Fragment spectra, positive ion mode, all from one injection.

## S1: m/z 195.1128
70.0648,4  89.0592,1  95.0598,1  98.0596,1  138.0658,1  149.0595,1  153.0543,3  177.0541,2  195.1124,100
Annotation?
Tentatively O=C1C2CCCN2C(=O)C2CCCN12 or a related isomer (C10H14N2O2, [M+H]+). Retention 2.1 min.
Annotated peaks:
- 195.1124 C10H15N2O2+ precursor
- 149.0595 C9H9O2+ (loss of CH6N2)
- 98.0596 C5H8NO+ (loss of C5H7NO)
- 95.0598 C5H7N2+
- 70.0648 C4H8N+
Chance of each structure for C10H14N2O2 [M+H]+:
- 55% O=C1C2CCCN2C(=O)C2CCCN12
- 4% C=CCC1NC(=O)C2CCCN2C1=O
- 41% other

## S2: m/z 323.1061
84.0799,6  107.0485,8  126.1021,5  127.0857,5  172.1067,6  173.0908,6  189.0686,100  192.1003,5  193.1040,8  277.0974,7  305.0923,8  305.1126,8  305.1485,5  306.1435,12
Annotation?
Ion formula probably C15H19N2O4S+. Retention 2.1 min.
Annotated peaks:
- 193.1040 C12H17S+
- 192.1003 C11H14NO2+
- 189.0686 C7H13N2O2S+
- 173.0908 C7H13N2O3+
- 127.0857 C6H11N2O+
- 107.0485 C7H7O+
- 84.0799 C5H10N+

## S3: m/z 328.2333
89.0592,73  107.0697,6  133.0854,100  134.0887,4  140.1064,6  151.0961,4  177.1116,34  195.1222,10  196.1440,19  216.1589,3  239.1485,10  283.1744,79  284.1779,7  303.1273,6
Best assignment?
Ion C14H34NO7+, likely [M+NH4]+ of C14H30O7; structure open. Class: Organooxygen compounds. Retention 2.2 min.
Annotated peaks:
- 283.1744 C12H27O7+ (loss of C2H7N)
- 239.1485 C10H23O6+ (loss of C4H11NO)
- 195.1222 C8H19O5+
- 177.1116 C8H17O4+
- 151.0961 C6H15O4+
- 133.0854 C6H13O3+
- 107.0697 C4H11O3+
- 89.0592 C4H9O2+
Chance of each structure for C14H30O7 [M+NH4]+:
- 61% CCOCCOCCOCCOCCOCCOCCO
- 39% other

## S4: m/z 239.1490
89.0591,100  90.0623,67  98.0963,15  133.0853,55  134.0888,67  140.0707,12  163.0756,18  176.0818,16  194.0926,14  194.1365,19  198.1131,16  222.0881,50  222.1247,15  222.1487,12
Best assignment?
Tentatively pentaethylene glycol, OCCOCCOCCOCCOCCO (C10H22O6, [M+H]+). Much of the strong signal is not assigned to this ion. Retention 2.2 min.

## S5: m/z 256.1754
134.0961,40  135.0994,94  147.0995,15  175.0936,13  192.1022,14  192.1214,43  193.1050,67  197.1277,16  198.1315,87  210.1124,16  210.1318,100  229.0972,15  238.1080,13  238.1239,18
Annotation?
Ion formula C10H26NO6+; adduct and structure open. Another ion of the same compound would help confirm this. Retention 2.2 min.

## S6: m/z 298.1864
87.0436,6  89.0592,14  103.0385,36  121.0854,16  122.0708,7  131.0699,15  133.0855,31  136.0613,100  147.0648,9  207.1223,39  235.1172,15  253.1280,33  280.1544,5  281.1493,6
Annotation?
Ion C12H28NO7+, likely [M+NH4]+ of C12H24O7; structure open. This scan alone may not settle the call. Retention 2.2 min.
Annotated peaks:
- 253.1280 C10H21O7+ (loss of C2H7N)
- 235.1172 C10H19O6+ (loss of C2H9NO)
- 207.1223 C9H19O5+ (loss of C3H9NO2)
- 147.0648 C6H11O4+
- 133.0855 C6H13O3+
- 131.0699 C6H11O3+
- 121.0854 C5H13O3+
- 103.0385 C4H7O3+
- 89.0592 C4H9O2+
- 87.0436 C4H7O2+
Chance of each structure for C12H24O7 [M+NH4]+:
- 21% CCOC(=O)COCCOCCOCCOCCO
- 79% other

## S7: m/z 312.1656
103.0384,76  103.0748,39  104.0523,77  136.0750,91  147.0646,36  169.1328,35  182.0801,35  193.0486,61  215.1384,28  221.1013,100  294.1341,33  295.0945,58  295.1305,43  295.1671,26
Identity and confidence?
Ion formula probably C12H26NO8+. This scan alone may not settle the call. Retention 2.3 min.

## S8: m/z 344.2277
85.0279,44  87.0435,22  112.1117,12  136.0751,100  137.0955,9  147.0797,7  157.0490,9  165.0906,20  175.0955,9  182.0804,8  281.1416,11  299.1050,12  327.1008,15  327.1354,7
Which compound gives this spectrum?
Ion formula C14H34NO8+; adduct and structure open. This scan alone may not settle the call. Retention 2.3 min.
Annotated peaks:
- 182.0804 C9H12NO3+
- 175.0955 C8H15O4+
- 165.0906 C10H13O2+
- 157.0490 C7H9O4+
- 147.0797 C10H11O+
- 137.0955 C9H13O+
- 87.0435 C4H7O2+
- 85.0279 C4H5O2+

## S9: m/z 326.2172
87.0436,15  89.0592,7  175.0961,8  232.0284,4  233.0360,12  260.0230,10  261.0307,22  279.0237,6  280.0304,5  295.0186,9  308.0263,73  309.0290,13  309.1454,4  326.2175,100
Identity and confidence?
Ion C14H32NO7+, likely [M+NH4]+ of C14H28O7; structure open. Retention 2.4 min.

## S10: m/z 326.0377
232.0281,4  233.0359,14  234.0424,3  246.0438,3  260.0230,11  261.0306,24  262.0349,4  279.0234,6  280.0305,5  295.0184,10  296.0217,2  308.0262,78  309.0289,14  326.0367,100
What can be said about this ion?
Likely Urothion, CSc1c(C(O)CO)sc2nc3nc(N)[nH]c(=O)c3nc12 (C11H11N5O3S2, [M+H]+). Class: Pteridines and derivatives. Retention 2.4 min.
Annotated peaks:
- 326.0367 C11H12N5O3S2+ precursor
- 308.0262 C11H10N5O2S2+ (loss of H2O)
- 295.0184 C10H9N5O2S2+•
- 280.0305 C10H10N5OS2+ (loss of CH2O2)
- 261.0306 C10H7N5O2S+•
- 260.0230 C10H6N5O2S+ (loss of CH6OS)
- 234.0424 C9H8N5OS+ (loss of C2H4O2S)
- 233.0359 C9H7N5OS+•
- 232.0281 C9H6N5OS+ (loss of C2H6O2S)
Chance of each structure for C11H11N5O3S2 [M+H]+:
- 77% Urothion, CSc1c(C(O)CO)sc2nc3nc(N)[nH]c(=O)c3nc12
- 23% other

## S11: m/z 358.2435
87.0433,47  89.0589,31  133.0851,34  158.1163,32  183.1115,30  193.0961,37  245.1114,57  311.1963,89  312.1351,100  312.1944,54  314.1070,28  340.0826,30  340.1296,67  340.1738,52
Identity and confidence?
Ion formula probably C15H36NO8+. This scan alone may not settle the call. Retention 2.4 min.

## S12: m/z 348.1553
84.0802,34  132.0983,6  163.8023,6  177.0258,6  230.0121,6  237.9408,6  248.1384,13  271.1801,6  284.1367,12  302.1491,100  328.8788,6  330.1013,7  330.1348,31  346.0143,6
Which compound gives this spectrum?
Neutral losses: CH2O2 to 302.1491. By mass alone: 84.0802 C5H10N+. Commonly read as 84.0802 (lysine or pipecolate immonium), though other structures fit. Retention 2.4 min.

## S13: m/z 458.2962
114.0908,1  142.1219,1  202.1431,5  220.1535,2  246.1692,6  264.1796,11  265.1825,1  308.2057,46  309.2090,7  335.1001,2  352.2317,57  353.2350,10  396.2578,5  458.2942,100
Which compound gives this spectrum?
Ion C20H44NO10+, likely [M+H]+ of C20H43NO10; structure open. Retention 2.5 min.
Annotated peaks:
- 458.2942 C20H44NO10+ precursor
- 396.2578 C18H38NO8+ (loss of C2H6O2)
- 352.2317 C16H34NO7+
- 308.2057 C14H30NO6+
- 264.1796 C12H26NO5+
- 246.1692 C12H24NO4+
- 202.1431 C10H20NO3+
Chance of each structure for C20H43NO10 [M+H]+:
- 15% OCCOCCOCCOCCN(CCOCCOCCO)CCOCCOCCO (in silico)
- 3% OCCOCCOCCOCCN(CCOCCO)CCOCCOCCOCCO (in silico)
- 82% other

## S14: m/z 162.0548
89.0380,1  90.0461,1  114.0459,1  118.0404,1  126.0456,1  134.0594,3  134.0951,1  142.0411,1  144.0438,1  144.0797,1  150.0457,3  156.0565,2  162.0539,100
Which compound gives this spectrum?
Ion formula probably C9H8NO2+. Retention 2.5 min.

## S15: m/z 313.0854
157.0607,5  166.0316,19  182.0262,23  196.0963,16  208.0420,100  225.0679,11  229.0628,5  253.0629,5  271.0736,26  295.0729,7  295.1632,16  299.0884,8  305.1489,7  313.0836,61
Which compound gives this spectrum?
Likely Acetaminophen mercapturate, CC(=O)Nc1ccc(O)c(SCC(NC(C)=O)C(=O)O)c1 (C13H16N2O5S, [M+H]+). Class: Carboxylic acids and derivatives. Retention 2.7 min.
Annotated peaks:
- 313.0836 C13H17N2O5S+ precursor
- 295.0729 C13H15N2O4S+ (loss of H2O)
- 271.0736 C11H15N2O4S+ (loss of C2H2O)
- 253.0629 C11H13N2O3S+ (loss of C2H4O2)
- 229.0628 C9H13N2O3S+ (loss of C4H4O2)
- 225.0679 C10H13N2O2S+ (loss of C3H4O3)
- 208.0420 C10H10NO2S+
- 196.0963 C10H14NO3+
- 182.0262 C8H8NO2S+
- 166.0316 C8H8NOS+
- 157.0607 C6H9N2O3+
Chance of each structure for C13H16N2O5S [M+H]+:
- 71% Acetaminophen mercapturate, CC(=O)Nc1ccc(O)c(SCC(NC(C)=O)C(=O)O)c1
- 29% other

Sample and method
Source given for the study: environmental samples
Acquired on: LTQ Orbitrap Elite
Sample metadata: setting: river water (Tijuana River); latitude and longitude as deposited: 32.55 N, 117.08 W; method: LC-MS/MS positive mode, LTQ Orbitrap Elite; material: seawater or river water; extract: PPL solid-phase extraction; site: Tijuana River
Project: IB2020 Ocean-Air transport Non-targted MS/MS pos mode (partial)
